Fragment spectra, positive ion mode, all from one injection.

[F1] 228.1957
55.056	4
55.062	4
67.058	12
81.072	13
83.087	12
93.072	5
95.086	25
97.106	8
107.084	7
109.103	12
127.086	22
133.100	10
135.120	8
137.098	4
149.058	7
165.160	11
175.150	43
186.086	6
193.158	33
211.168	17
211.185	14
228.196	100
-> The ion is C13H26NO2+. This scan alone may not settle the call. Eluted at 199 s.

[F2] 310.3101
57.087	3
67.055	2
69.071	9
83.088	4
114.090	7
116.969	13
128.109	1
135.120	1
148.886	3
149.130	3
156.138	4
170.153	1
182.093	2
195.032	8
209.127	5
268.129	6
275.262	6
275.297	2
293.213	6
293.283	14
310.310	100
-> Ion formula probably C20H40NO+. Eluted at 216 s.

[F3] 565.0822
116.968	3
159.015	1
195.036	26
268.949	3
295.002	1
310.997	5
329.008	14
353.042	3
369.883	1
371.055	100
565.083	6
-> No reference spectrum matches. Ranked ion formulas (unconfirmed): C16H27N2O16P2+, score 0.29. Eluted at 222 s.

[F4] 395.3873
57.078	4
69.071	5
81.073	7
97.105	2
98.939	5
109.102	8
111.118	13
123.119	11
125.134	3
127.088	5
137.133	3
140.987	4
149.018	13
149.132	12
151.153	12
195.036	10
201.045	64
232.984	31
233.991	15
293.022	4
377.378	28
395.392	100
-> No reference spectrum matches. Formula: undetermined. Precursor loses H2O to 377.378. Small ions: 111.118 C8H15+. Eluted at 223 s.

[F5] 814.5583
125.001	1	C2H6O4P+
184.074	16	C5H15NO4P+
662.473	1
674.417	1
754.373	1
770.216	1
778.531	1
796.551	15	C44H79NO9P+ loss of H2O
796.599	1
811.948	1
812.057	1
814.561	100	precursor
-> Ion formula probably C44H81NO10P+. Class: Glycerophospholipids. Confidence 0.83. Eluted at 225 s.

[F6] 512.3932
97.101	8	C7H13+
235.134	7	C14H19O3+
317.287	8
323.332	24	C22H43O+
335.333	34	C23H43O+
343.305	7
361.315	7
375.332	12
379.358	46	C25H47O2+
391.354	12
407.351	12	C26H47O3+
417.341	17
421.369	76	C27H49O3+ loss of C2H5NO3
431.347	17
431.363	9
449.361	40
467.376	50	C28H51O5+ loss of CH3NO
477.351	42
477.396	6
495.368	62	C29H51O6+ loss of NH3
495.400	9
512.394	100	precursor
-> C29H54NO6+; most likely C29H50O6 as [M+NH4]+. No structure assigned. Confidence 0.85. Eluted at 229 s.

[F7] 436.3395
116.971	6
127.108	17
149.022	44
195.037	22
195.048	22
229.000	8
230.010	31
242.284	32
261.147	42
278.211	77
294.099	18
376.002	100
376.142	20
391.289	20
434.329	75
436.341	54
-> Ion formula probably C24H47NNaO4+. Another ion of the same compound would help confirm this. Eluted at 231 s.

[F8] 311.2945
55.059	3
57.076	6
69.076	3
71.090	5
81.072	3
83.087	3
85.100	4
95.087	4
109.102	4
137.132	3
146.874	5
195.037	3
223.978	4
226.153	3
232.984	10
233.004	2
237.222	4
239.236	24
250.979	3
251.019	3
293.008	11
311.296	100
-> The ion is C20H39O2+. This scan alone may not settle the call. Eluted at 234 s.

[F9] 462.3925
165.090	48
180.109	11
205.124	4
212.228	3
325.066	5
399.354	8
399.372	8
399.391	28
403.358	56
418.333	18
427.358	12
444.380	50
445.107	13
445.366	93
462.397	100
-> The ion is C29H52NO3+. This scan alone may not settle the call. Eluted at 235 s.

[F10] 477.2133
117.009	7
147.020	11
159.022	2
165.031	11	C5H10O4P+
165.046	3
183.042	42
195.034	1
229.004	89	C5H11O6P2+
271.061	5
356.967	2
372.878	2
379.106	20
379.124	13	C19H25O4P2+ loss of C3H14O3
417.165	18
435.170	100	C19H33O7P2+ loss of C3H6
435.198	8
477.217	62	precursor
-> Ion formula probably C22H39O7P2+. Confidence 0.74. Eluted at 236 s.

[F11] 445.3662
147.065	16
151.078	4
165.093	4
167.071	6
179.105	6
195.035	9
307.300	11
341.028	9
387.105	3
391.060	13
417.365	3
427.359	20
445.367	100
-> Ion formula probably C29H49O3+. Eluted at 239 s.

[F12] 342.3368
57.079	15
71.088	8
83.088	6
149.133	7	C11H17+
157.121	11
167.143	13	C11H19O+
167.152	5
171.143	9
185.153	22
191.178	5
195.174	5
213.182	5
227.202	9	C14H27O2+
233.229	6
241.216	13
255.233	8	C16H31O2+ loss of C5H13N
269.248	9	C17H33O2+ loss of C4H11N
289.287	8
307.295	20
324.276	9
325.311	100	C21H41O2+ loss of NH3
342.335	38	precursor
-> The ion is C21H44NO2+. This scan alone may not settle the call. Confidence 0.97. Eluted at 241 s.
Ranked candidates for C21H40O2 [M+NH4]+: 10-[(1R,2S)-2-octylcyclopropyl]decanoic acid, CCCCCCCCC1CC1CCCCCCCCCC(=O)O: 9%; something else: 91%

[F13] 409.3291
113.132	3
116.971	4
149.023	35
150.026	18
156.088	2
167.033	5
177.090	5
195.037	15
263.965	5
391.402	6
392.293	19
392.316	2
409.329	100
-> Ion formula probably C23H46NaO4+. Another ion of the same compound would help confirm this. Eluted at 241 s.

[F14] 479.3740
57.075	3
151.076	3	C9H11O2+
153.054	13
163.072	2
165.092	7	C10H13O2+
177.090	3
191.104	2
223.135	2
237.150	4	C14H21O3+
251.166	5	C15H23O3+
265.177	3
275.204	2
279.198	3
293.219	9
307.228	7	C19H31O3+
321.239	5
335.260	8	C21H35O3+
391.322	7	C25H43O3+ loss of C4H8O2
405.302	4	C25H41O4+ loss of C4H10O
419.354	31	C27H47O3+ loss of C2H4O2
461.363	19	C29H49O4+ loss of H2O
479.373	100	precursor
-> C29H51O5+; most likely C29H50O5 as [M+H]+. No structure assigned. Confidence 0.82. Eluted at 249 s.

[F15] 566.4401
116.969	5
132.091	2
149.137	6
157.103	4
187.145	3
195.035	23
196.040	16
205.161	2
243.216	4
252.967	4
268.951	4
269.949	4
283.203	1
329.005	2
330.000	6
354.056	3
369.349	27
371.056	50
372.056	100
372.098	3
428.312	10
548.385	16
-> Ion formula probably C33H60NO6+. This scan alone may not settle the call. Much of the strong signal is not assigned to this ion. Eluted at 250 s.

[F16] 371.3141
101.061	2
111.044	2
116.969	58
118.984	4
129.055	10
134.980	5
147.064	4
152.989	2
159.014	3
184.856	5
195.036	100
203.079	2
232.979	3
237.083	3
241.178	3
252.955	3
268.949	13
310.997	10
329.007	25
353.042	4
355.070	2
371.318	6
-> Ion formula probably C22H43O4+. This scan alone may not settle the call. Much of the strong signal is not assigned to this ion. Eluted at 251 s.

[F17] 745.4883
163.112	4	C11H15O+
203.145	2
219.175	100	C15H23O+
672.403	4
728.459	15
745.488	97	precursor
-> Tentatively CC(C)(C)c1cc(Cn2c(=O)n(Cc3cc(C(C)(C)C)c(O)c(C(C)(C)C)c3)c(=O)n(Cc3cc(C(C)(C)C)c(O)c(C(C)(C)C)c3)c2=O)ccc1O (C44H61N3O6, [M+NH4]+). Confidence 0.67. Eluted at 252 s.
Ranked candidates for C44H61N3O6 [M+NH4]+: CC(C)(C)c1cc(Cn2c(=O)n(Cc3cc(C(C)(C)C)c(O)c(C(C)(C)C)c3)c(=O)n(Cc3cc(C(C)(C)C)c(O)c(C(C)(C)C)c3)c2=O)ccc1O: 67%; something else: 33%

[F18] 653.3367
165.031	1	C7H5N2O3+
227.043	2	C10H8N2NaO3+
245.094	5
281.131	4
283.111	10
295.104	4	C12H15N4O5+
339.177	2
353.202	2
369.173	9
391.108	6
447.170	10
541.219	10
623.321	5
635.180	6
651.301	3
653.339	100	precursor
-> Ion formula probably C33H50N4NaO6S+. This scan alone may not settle the call. Confidence 0.63. Eluted at 260 s.
Ranked candidates for C33H50N4O6S [M+Na]+: Remikiren, CC(C)(C)S(=O)(=O)CC(Cc1ccccc1)C(=O)NC(Cc1cnc[nH]1)C(=O)NC(CC1CCCCC1)C(O)C(O)C1CC1: 27%; something else: 73%

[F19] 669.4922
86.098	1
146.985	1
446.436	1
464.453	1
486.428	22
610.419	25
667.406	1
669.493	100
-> Ion formula probably C35H71N2NaO6P+. Eluted at 260 s.

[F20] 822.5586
125.000	1
184.074	28	C5H15NO4P+
639.501	2
762.374	2
763.489	1
801.958	1
804.556	73	C46H79NO8P+ loss of H2O
819.943	1
822.563	100	precursor
-> Probably PC 38:6;O, C46H80NO9P, as [M+H]+. Confidence 0.83. Eluted at 263 s.

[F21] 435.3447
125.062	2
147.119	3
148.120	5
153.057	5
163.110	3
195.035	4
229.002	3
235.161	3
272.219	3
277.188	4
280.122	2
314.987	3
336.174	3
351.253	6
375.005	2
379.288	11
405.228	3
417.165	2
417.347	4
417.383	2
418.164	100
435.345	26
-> Ion formula probably C27H47O4+. This scan alone may not settle the call. Much of the strong signal is not assigned to this ion. Eluted at 271 s.

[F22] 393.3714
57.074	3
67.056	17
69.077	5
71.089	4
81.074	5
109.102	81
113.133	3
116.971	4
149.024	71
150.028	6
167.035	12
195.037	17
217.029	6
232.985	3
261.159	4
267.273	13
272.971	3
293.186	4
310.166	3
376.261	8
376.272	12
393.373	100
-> Ion formula probably C26H49O2+. This scan alone may not settle the call. Eluted at 274 s.

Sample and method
Source given for the study: Homo sapiens/Rattus norvegicus
Method: QTOF positive mode
Title: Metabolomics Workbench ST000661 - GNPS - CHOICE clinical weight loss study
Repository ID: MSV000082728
